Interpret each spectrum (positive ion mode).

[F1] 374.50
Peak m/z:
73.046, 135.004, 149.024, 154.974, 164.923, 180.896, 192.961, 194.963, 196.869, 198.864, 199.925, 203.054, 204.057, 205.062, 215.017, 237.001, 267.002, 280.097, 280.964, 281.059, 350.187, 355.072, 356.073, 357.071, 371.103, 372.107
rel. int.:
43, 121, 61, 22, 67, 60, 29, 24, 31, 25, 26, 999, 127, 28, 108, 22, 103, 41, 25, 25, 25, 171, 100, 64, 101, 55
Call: Likely siloxane background ion. A better scan would help confirm this. Estimated probability 0.93. Retention time: 2.8 min.

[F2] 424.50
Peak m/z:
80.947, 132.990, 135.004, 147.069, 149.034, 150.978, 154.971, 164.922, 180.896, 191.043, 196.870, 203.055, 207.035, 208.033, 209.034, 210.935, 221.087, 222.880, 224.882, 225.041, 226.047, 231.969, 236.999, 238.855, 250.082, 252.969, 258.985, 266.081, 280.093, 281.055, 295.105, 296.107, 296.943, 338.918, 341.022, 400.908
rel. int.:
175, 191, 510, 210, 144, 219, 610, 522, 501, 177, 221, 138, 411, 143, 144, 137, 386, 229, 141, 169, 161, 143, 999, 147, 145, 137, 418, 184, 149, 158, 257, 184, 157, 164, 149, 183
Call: Likely siloxane background ion. A better scan would help confirm this. Estimated probability 0.93. Retention time: 2.8 min.

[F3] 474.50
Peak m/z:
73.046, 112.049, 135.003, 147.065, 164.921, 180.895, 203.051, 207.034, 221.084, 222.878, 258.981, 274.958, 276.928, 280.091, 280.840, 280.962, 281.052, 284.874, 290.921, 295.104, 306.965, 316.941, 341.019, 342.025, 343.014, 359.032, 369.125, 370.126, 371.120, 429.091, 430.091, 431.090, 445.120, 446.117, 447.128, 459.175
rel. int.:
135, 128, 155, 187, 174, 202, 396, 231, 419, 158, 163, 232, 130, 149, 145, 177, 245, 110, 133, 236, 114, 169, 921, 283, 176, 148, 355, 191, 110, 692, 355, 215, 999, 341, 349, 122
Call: Likely siloxane background ion. A better scan would help confirm this. Estimated probability 0.93. Retention time: 2.8 min.

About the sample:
Organism: Homo sapiens
Acquired on: TripleTOF 5600+
Run details: material: serum; clinical group: NASH without carcinoma; method: SWATH positive mode
Study: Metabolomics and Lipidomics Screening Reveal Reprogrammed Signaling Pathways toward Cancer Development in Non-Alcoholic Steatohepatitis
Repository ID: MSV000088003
